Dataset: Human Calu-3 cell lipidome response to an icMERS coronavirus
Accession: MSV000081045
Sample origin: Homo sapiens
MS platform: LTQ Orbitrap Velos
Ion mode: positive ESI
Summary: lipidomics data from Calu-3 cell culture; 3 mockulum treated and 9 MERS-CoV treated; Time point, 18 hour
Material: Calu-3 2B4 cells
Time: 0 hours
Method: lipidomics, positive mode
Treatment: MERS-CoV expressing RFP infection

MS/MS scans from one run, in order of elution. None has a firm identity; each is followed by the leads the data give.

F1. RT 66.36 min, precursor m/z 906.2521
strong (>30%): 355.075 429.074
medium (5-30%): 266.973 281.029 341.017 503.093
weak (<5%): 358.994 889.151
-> Likely siloxane background ion. This scan alone may not settle the call. Estimated probability 0.93.

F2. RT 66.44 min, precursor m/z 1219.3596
strong (>30%): 341.040 [C19H10NaO5+] 355.150 [C19H24NaO5+] 356.152 371.166 [C16H28NaO8+] 372.033 429.113 [C20H22NaO9+] 445.132 [C19H25O12+] 446.081 [C19H19NaO11+•] 1131.038
medium (5-30%): 281.066 325.086 359.090 [C22H15O5+] 430.139 [C26H22O6+•] 503.090 504.203 519.267 [C39H35O+] 1132.011 1201.193
-> Tentative composition C54H68NaO30+. Estimated probability 0.55.

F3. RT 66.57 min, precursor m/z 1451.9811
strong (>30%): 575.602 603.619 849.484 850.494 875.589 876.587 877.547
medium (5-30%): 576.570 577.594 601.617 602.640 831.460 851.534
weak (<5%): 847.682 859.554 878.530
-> Tentative composition C79H146NaO17P2+. This scan alone may not settle the call. Much of the strong signal is not assigned to this ion.

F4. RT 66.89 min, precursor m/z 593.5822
strong (>30%): 593.584 [precursor]
medium (5-30%): 95.085 [C7H11+] 97.100 [C7H13+] 99.116 [C7H15+] 109.101 [C8H13+] 111.116 [C8H15+] 113.132 [C8H17+] 123.116 [C9H15+] 127.148 [C9H19+] 137.132 [C10H17+] 239.236 [C16H31O+] 257.247 [C16H33O2+] 297.277 [C19H37O2+]
weak (<5%): 125.132 [C9H17+] 141.163 [C10H21+] 151.147 [C11H19+] 221.225 [C16H29+] 310.310
-> Tentative composition C39H77O3+. This scan alone may not settle the call. Estimated probability 0.71.

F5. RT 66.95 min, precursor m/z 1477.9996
strong (>30%): 274.968 [C3H10NaO9P2+] 601.517 603.532
medium (5-30%): 256.958 [C3H8NaO8P2+] 265.251 [C18H33O+]
weak (<5%): 95.085 [C7H11+] 109.101 121.101 176.992 [C3H7NaO5P+] 195.002
-> Tentatively the lipid CL 72:5 (C81H148O17P2, [M+Na]+). Estimated probability 0.58.

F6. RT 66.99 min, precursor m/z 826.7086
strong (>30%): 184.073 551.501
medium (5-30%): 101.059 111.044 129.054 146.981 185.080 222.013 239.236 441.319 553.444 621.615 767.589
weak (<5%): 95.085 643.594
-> Low-mass fragments fit 129.054 C6H9O3+, 111.044 C6H7O2+, 101.059 C5H9O2+. No formula scored well. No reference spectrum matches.

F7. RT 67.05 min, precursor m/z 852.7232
strong (>30%): 553.560 577.625 [C40H81O+] 579.545
medium (5-30%): 793.683 835.763
weak (<5%): 835.092
-> Tentative composition C51H98NO8+.

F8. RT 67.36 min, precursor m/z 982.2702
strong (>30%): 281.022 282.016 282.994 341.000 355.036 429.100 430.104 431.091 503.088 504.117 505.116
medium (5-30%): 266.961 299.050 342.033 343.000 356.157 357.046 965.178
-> Likely siloxane background ion. This scan alone may not settle the call. Estimated probability 0.93.

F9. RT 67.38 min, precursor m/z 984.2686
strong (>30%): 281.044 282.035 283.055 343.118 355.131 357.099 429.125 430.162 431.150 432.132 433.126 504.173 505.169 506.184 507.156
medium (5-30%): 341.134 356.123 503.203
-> Likely siloxane background ion. This scan alone may not settle the call. Estimated probability 0.93.

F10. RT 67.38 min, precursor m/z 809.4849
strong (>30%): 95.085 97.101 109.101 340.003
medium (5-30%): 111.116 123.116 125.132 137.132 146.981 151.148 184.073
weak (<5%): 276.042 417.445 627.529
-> Low-mass fragments fit 151.148 C11H19+, 137.132 C10H17+, 125.132 C9H17+, 123.116 C9H15+, 111.116 C8H15+, 109.101 C8H13+, 97.101 C7H13+, 95.085 C7H11+. No formula scored well. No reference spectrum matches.

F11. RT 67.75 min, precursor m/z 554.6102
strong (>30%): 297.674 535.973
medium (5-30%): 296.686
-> Likely inorganic or metal-containing ion. Estimated probability 0.65.

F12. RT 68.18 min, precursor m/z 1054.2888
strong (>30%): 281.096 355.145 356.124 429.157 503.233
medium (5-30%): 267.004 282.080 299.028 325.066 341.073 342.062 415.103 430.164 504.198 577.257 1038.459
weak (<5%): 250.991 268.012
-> Likely siloxane background ion. This scan alone may not settle the call. Estimated probability 0.93.

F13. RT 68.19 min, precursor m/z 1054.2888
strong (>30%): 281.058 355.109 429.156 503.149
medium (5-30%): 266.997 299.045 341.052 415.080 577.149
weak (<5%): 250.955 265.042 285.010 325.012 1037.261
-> Likely siloxane background ion. This scan alone may not settle the call. Estimated probability 0.93.

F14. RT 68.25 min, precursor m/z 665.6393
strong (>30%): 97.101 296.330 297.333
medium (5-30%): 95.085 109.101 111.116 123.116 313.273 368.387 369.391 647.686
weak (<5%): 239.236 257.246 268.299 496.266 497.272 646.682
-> Tentative composition C43H85O4+. This scan alone may not settle the call. Much of the strong signal is not assigned to this ion.

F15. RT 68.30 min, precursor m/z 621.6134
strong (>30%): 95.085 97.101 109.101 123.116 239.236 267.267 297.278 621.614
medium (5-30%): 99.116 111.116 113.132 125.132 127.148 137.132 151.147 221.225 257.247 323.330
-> Tentative formulas, best first: C41H81O3+ 0.84. The first would be C41H80O3 as [M+H]+. Under C41H81O3+: fragment formulas: 323.330 C22H43O+, 297.278 C19H37O2+, 267.267 C18H35O+, 257.247 C16H33O2+, 239.236 C16H31O+, 221.225 C16H29+, 151.147 C11H19+, 137.132 C10H17+, 127.148 C9H19+, 125.132 C9H17+, 123.116 C9H15+, 113.132 C8H17+, 111.116 C8H15+, 109.101 C8H13+, 99.116 C7H15+, 97.101 C7H13+, 95.085 C7H11+. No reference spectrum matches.

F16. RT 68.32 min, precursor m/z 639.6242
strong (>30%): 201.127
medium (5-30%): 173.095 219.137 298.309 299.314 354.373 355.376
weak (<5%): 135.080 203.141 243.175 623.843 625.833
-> Tentative formulas, best first: C41H83O4+ 0.47. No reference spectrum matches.

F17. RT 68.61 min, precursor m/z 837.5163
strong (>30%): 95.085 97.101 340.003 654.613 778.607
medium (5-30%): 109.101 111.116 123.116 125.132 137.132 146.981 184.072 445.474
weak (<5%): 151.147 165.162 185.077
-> Low-mass fragments fit 137.132 C10H17+, 125.132 C9H17+, 123.116 C9H15+, 111.116 C8H15+, 109.101 C8H13+, 97.101 C7H13+, 95.085 C7H11+. No formula scored well. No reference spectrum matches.

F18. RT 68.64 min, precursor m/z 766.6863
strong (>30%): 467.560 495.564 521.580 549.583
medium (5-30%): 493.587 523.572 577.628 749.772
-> Composition C47H92NO6+; not identified further. This scan alone may not settle the call. Much of the strong signal is not assigned to this ion.

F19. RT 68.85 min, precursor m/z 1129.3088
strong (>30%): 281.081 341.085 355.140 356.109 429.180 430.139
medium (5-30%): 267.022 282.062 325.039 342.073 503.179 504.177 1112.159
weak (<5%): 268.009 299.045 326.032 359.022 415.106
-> Likely siloxane background ion. This scan alone may not settle the call. Estimated probability 0.93.

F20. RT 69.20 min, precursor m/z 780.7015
strong (>30%): 495.473 507.510 [C34H67O2+] 509.491 [C33H65O3+] 521.488 523.484 535.509 [C35H67O3+] 563.530
medium (5-30%): 481.474 493.561 537.536 549.521 [C36H69O3+] 577.518 [C37H69O4+] 763.710
weak (<5%): 721.531
-> Tentative composition C48H94NO6+.

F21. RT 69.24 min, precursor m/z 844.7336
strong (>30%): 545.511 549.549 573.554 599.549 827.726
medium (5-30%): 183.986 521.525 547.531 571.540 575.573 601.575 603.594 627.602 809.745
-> Tentative composition C53H98NO6+.

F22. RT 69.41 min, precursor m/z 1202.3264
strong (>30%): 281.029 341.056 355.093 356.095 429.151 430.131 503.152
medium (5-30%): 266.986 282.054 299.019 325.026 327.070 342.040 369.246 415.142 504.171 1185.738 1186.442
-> Likely siloxane background ion. This scan alone may not settle the call. Estimated probability 0.93.

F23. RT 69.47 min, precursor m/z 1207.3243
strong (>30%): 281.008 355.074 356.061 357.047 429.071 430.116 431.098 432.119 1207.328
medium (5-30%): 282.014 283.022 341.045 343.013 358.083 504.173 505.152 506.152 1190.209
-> Likely siloxane background ion. This scan alone may not settle the call. Estimated probability 0.93.

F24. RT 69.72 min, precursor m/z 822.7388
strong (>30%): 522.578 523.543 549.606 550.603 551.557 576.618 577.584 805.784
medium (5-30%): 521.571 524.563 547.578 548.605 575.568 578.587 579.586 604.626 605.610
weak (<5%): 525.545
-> Tentative composition C51H98NO6+. What was isolated is the M+2 isotope of that ion.

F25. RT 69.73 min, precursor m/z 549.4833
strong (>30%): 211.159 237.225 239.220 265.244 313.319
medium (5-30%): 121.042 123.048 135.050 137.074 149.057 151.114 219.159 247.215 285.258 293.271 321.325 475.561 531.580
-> Composition C35H65O4+; not identified further. This scan alone may not settle the call.
